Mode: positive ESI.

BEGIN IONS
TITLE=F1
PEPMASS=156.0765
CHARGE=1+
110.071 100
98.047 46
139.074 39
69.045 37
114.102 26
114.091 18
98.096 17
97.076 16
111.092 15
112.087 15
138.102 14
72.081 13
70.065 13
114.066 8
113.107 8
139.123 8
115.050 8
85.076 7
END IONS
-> Likely histidine, NC(Cc1c[nH]cn1)C(=O)O (C6H9N3O2, [M+H]+). Retention 623 s.
Peak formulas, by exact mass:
- 69.045 C3H5N2+ loss of C3H5NO2
- 70.065 C4H8N+ loss of C2H2N2O2
- 72.081 C4H10N+ loss of C2N2O2
- 85.076 C4H9N2+ loss of C2HNO2
- 97.076 C5H9N2+ loss of CHNO2
- 110.071 C5H8N3+ histidine immonium
- 112.087 C5H10N3+ loss of CO2
- 114.066 C4H8N3O+ loss of C2H2O
- 115.050 C4H7N2O2+ loss of C2H3N
- 139.074 C6H9N3O+•
Ranked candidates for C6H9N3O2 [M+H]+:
- histidine, NC(Cc1c[nH]cn1)C(=O)O 0.75
- none of these 0.25

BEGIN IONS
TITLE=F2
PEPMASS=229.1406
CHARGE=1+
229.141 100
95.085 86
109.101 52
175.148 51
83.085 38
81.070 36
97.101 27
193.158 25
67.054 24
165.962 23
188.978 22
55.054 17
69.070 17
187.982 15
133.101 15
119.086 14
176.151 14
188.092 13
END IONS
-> No annotation. Retention 629 s.

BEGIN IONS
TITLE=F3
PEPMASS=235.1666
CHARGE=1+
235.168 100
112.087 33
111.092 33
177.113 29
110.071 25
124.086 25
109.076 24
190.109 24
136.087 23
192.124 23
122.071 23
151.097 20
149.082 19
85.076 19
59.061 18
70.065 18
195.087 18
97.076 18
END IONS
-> Precursor loses C2H7N to 190.109. Candidate ion formulas, none certain: C11H19N6+ (score 0.52, explains 90%). If right, neutral C11H18N6, [M+H]+. Under C11H19N6+: main product ions: 192.124 C9H14N5+, 190.109 C9H12N5+, 151.097 C7H11N4+, 149.082 C7H9N4+, 136.087 C7H10N3+, 124.086 C6H10N3+, 122.071 C6H8N3+, 112.087 C5H10N3+, 111.092 C6H11N2+, 110.071 C5H8N3+, 109.076 C6H9N2+, 97.076 C5H9N2+, 85.076 C4H9N2+, 70.065 C4H8N+, 59.061 C2H7N2+. Retention 616 s.

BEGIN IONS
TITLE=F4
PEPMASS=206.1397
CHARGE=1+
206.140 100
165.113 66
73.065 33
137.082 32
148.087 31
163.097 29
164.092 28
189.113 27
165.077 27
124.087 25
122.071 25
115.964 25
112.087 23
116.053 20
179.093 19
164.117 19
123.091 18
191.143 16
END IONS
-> Ion formula probably C10H16N5+. Retention 624 s.
Peak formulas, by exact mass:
- 112.087 C5H10N3+ loss of C5H6N2
- 122.071 C6H8N3+ loss of C4H8N2
- 123.091 C7H11N2+ loss of C3H5N3
- 124.087 C6H10N3+ loss of C4H6N2
- 137.082 C6H9N4+ loss of C4H7N
- 148.087 C8H10N3+ loss of C2H6N2
- 163.097 C8H11N4+ loss of C2H5N
- 164.092 C7H10N5+ loss of C3H6
- 164.117 C9H14N3+ loss of CH2N2
- 165.113 C8H13N4+ loss of C2H3N
- 189.113 C10H13N4+ loss of NH3
- 206.140 C10H16N5+ (precursor)

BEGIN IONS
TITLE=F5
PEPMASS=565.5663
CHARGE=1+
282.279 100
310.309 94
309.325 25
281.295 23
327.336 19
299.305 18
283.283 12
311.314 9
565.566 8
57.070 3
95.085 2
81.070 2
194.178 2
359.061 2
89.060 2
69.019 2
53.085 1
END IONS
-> [M+H]+ of C36H72N2O2; probably N-[2-(hexadecanoylamino)ethyl]octadecanamide, CCCCCCCCCCCCCCCCCC(=O)NCCNC(=O)CCCCCCCCCCCCCCC or a near isomer. Class: Fatty Acyls. Retention 613 s.
Peak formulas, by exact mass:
- 281.295 C18H37N2+
- 282.279 C18H36NO+
- 299.305 C18H39N2O+
- 309.325 C20H41N2+
- 310.309 C20H40NO+
- 327.336 C20H43N2O+
- 565.566 C36H73N2O2+ (precursor)
Ranked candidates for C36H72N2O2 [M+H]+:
- N-[2-(hexadecanoylamino)ethyl]octadecanamide, CCCCCCCCCCCCCCCCCC(=O)NCCNC(=O)CCCCCCCCCCCCCCC 0.73
- none of these 0.27

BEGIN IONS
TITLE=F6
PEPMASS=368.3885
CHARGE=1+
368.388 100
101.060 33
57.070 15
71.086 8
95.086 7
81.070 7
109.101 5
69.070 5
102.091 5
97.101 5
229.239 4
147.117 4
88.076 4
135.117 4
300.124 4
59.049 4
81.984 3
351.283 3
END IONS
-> Ion formula probably C24H50NO+. The call may need more than this one scan. Retention 625 s.
Peak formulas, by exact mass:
- 57.070 C4H9+
- 59.049 C3H7O+
- 69.070 C5H9+
- 71.086 C5H11+
- 81.070 C6H9+
- 88.076 C4H10NO+
- 95.086 C7H11+
- 97.101 C7H13+
- 102.091 C5H12NO+
- 109.101 C8H13+
- 135.117 C10H15+
- 368.388 C24H50NO+ (precursor)
Ranked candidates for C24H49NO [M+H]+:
- tetracosanamide, CCCCCCCCCCCCCCCCCCCCCCCC(N)=O 0.22
- none of these 0.78

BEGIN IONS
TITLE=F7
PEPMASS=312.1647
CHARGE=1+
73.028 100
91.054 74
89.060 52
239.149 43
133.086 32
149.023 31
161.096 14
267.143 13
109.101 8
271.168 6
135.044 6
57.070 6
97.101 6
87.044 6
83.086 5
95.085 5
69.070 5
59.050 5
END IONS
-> Precursor loses CH3NO to 267.143. Candidate ion formulas, none certain: C12H26NO8+ (score 0.80, explains 92%). If right, neutral C12H22O8, [M+NH4]+. Under C12H26NO8+: main product ions: 267.143 C11H23O7+, 239.149 C10H23O6+, 161.096 C11H13O+, 149.023 C8H5O3+, 135.044 C8H7O2+, 133.086 C6H13O3+, 109.101 C8H13+, 97.101 C7H13+, 95.085 C7H11+, 91.054 C7H7+, 89.060 C4H9O2+, 87.044 C4H7O2+, 83.086 C6H11+, 73.028 C3H5O2+, 69.070 C5H9+, 59.050 C3H7O+, 57.070 C4H9+. Retention 608 s.

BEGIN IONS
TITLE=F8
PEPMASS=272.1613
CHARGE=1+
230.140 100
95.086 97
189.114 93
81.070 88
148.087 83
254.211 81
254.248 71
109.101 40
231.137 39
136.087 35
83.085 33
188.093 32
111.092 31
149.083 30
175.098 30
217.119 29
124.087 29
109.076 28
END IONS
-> By mass alone: 136.087 C7H10N3+, 124.087 C6H10N3+, 111.092 C6H11N2+, 109.101 C8H13+, 109.076 C6H9N2+, 95.086 C7H11+, 83.085 C6H11+, 81.070 C6H9+. Candidate ion formulas, none certain: C13H18N7+ (score 0.22, explains 75%). Retention 627 s.

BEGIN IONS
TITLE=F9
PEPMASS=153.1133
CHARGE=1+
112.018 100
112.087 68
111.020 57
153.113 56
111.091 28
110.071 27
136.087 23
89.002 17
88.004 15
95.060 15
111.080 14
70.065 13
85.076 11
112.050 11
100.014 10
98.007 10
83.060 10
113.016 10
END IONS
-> Ion formula C7H13N4+; adduct and structure open. Retention 625 s.

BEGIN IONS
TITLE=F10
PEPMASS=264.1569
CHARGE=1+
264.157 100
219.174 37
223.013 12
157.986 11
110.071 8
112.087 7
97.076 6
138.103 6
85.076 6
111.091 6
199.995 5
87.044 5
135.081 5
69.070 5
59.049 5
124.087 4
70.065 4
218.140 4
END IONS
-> By mass alone: 112.087 C5H10N3+, 111.091 C6H11N2+, 97.076 C5H9N2+, 87.044 C4H7O2+, 85.076 C4H9N2+, 70.065 C4H8N+, 69.070 C5H9+, 59.049 C3H7O+. Retention 628 s.

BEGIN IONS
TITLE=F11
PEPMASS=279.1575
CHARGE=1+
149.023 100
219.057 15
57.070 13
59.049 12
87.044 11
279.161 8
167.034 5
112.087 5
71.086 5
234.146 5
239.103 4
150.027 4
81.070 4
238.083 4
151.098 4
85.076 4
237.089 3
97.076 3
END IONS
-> C16H23O4+; most likely C16H22O4 as [M+H]+. No structure assigned. Class: Benzene and substituted derivatives. Retention 617 s.
Peak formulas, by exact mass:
- 57.070 C4H9+
- 59.049 C3H7O+
- 71.086 C5H11+
- 87.044 C4H7O2+
- 149.023 C8H5O3+
- 167.034 C8H7O4+
- 279.161 C16H23O4+ (precursor)
Ranked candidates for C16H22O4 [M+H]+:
- Dibutyl phthalate, CCCCOC(=O)c1ccccc1C(=O)OCCCC 0.20
- MEHP, CCCCC(CC)COC(=O)c1ccccc1C(=O)O 0.11
- Diisobutyl phthalate, CC(C)COC(=O)c1ccccc1C(=O)OCC(C)C 0.10
- Octyl hydrogen phthalate, CCCCCCCCOC(=O)c1ccccc1C(=O)O 0.04
- none of these 0.55

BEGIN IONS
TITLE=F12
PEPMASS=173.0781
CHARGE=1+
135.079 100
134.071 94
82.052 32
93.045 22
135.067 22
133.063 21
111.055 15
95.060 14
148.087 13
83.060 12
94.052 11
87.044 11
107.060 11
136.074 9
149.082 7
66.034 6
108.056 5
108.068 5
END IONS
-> By mass alone: 149.082 C7H9N4+, 135.067 C6H7N4+, 134.071 C7H8N3+, 111.055 C5H7N2O+, 107.060 C6H7N2+, 95.060 C5H7N2+, 93.045 C5H5N2+, 83.060 C4H7N2+, 66.034 C4H4N+. Retention 612 s.

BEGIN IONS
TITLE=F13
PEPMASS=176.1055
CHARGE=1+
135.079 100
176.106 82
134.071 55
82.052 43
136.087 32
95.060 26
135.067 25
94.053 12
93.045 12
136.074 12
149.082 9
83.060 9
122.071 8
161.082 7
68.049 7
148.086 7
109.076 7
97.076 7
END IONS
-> By mass alone: 161.082 C8H9N4+, 149.082 C7H9N4+, 148.086 C8H10N3+, 136.087 C7H10N3+, 135.067 C6H7N4+, 134.071 C7H8N3+, 122.071 C6H8N3+, 109.076 C6H9N2+, 68.049 C4H6N+. Retention 614 s.

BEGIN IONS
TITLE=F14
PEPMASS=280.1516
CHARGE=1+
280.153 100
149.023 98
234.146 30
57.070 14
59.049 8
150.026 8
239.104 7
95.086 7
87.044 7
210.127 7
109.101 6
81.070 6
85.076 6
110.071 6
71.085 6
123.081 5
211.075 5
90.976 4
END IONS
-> Precursor loses CH2O2 to 234.146. By mass alone: 123.081 C8H11O+, 110.071 C5H8N3+, 109.101 C8H13+, 95.086 C7H11+, 87.044 C4H7O2+, 85.076 C4H9N2+, 81.070 C6H9+, 71.085 C5H11+, 59.049 C3H7O+, 57.070 C4H9+. Candidate ion formulas, none certain: C13H23NNaO4+ (score 0.12, explains 65%). Retention 616 s.

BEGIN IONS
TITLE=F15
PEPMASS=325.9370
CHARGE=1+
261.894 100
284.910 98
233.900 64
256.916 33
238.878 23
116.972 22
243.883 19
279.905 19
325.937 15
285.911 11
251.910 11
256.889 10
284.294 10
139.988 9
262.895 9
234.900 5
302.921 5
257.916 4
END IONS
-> Reads as inorganic or metal-containing ion. Retention 611 s.

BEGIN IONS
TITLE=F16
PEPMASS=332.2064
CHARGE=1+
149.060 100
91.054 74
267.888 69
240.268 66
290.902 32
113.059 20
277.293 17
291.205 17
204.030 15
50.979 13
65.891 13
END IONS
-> Ion formula probably C16H30NO6+. The call may need more than this one scan. Retention 608 s.

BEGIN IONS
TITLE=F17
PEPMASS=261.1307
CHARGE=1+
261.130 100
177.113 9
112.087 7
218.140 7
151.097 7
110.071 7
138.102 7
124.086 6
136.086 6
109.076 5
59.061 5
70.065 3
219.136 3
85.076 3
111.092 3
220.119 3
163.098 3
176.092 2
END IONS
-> By mass alone: 163.098 C8H11N4+, 151.097 C7H11N4+, 138.102 C7H12N3+, 136.086 C7H10N3+, 124.086 C6H10N3+, 112.087 C5H10N3+, 111.092 C6H11N2+, 110.071 C5H8N3+, 109.076 C6H9N2+, 85.076 C4H9N2+, 70.065 C4H8N+. Retention 624 s.

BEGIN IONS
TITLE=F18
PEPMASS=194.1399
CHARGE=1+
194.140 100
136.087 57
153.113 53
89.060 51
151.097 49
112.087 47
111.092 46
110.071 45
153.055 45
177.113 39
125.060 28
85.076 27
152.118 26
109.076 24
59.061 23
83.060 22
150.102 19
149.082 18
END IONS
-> Ion formula probably C9H16N5+. Retention 622 s.
Peak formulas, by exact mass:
- 59.061 C2H7N2+
- 83.060 C4H7N2+
- 85.076 C4H9N2+
- 109.076 C6H9N2+ loss of C3H7N3
- 110.071 C5H8N3+ loss of C4H8N2
- 111.092 C6H11N2+ loss of C3H5N3
- 112.087 C5H10N3+ loss of C4H6N2
- 136.087 C7H10N3+ loss of C2H6N2
- 149.082 C7H9N4+ loss of C2H7N
- 150.102 C8H12N3+ loss of CH4N2
- 151.097 C7H11N4+ loss of C2H5N
- 152.118 C8H14N3+ loss of CH2N2
- 153.113 C7H13N4+ loss of C2H3N
- 194.140 C9H16N5+ (precursor)

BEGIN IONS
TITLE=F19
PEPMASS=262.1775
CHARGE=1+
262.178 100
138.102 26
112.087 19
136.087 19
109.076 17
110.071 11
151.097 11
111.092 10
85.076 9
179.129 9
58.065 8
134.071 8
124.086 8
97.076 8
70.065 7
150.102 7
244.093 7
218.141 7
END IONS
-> Ion formula probably C14H25NNaO2+. Another ion of the same compound would help confirm this. Retention 616 s.

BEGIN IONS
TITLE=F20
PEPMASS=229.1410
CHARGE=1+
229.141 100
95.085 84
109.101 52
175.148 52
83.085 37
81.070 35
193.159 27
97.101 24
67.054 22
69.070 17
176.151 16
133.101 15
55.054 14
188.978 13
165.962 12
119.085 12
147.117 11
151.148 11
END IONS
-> Ion formula probably C10H22NaO4+. Another ion of the same compound would help confirm this. Retention 608 s.
Peak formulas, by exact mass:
- 55.054 C4H7+
- 67.054 C5H7+
- 69.070 C5H9+
- 81.070 C6H9+
- 83.085 C6H11+
- 95.085 C7H11+
- 97.101 C7H13+
- 109.101 C8H13+
- 119.085 C9H11+
- 133.101 C10H13+ loss of H9NaO4
- 229.141 C10H22NaO4+ (precursor)

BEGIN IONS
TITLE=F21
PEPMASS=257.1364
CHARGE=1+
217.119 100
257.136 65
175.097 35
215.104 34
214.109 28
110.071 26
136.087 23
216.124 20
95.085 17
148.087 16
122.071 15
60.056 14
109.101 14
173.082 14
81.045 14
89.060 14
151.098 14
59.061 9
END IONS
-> By mass alone: 151.098 C7H11N4+, 148.087 C8H10N3+, 136.087 C7H10N3+, 122.071 C6H8N3+, 110.071 C5H8N3+, 95.085 C7H11+, 89.060 C4H9O2+, 81.045 C4H5N2+, 59.061 C2H7N2+. Retention 629 s.

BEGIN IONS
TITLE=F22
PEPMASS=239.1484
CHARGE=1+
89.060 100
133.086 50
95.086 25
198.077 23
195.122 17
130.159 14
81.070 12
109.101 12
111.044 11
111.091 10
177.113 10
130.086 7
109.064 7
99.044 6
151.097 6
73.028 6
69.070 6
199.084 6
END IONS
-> C10H23O6+; most likely C10H22O6 as [M+H]+. No structure assigned. Retention 615 s.
Peak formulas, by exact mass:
- 69.070 C5H9+
- 73.028 C3H5O2+
- 81.070 C6H9+
- 89.060 C4H9O2+
- 95.086 C7H11+
- 99.044 C5H7O2+
- 109.064 C7H9O+
- 109.101 C8H13+
- 111.044 C6H7O2+
- 133.086 C6H13O3+
- 151.097 C6H15O4+ loss of C4H8O2
- 177.113 C8H17O4+ loss of C2H6O2
- 195.122 C8H19O5+ loss of C2H4O
Ranked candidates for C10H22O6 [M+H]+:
- pentaethylene glycol, OCCOCCOCCOCCOCCO 0.20
- none of these 0.80

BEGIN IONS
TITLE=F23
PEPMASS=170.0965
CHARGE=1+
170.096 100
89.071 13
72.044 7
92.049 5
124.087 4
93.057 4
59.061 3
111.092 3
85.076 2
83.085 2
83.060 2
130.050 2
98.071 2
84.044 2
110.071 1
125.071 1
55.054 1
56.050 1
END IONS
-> Ion formula probably C12H12N+. May be an in-source fragment. Retention 608 s.

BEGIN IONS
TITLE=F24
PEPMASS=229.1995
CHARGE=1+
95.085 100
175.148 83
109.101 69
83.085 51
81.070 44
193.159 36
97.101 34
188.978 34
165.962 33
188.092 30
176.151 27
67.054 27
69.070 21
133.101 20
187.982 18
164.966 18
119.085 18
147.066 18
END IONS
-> Ion formula probably C13H26NO2+. The selected precursor is its M+1 isotope peak. Retention 618 s.

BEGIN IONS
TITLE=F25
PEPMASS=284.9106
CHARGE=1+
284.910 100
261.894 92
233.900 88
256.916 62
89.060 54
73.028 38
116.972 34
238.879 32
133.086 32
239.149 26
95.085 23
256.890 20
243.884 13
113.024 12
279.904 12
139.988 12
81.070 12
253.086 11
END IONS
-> Reads as inorganic or metal-containing ion. Retention 610 s.

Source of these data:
Mass spectrometer: Q Exactive
Sample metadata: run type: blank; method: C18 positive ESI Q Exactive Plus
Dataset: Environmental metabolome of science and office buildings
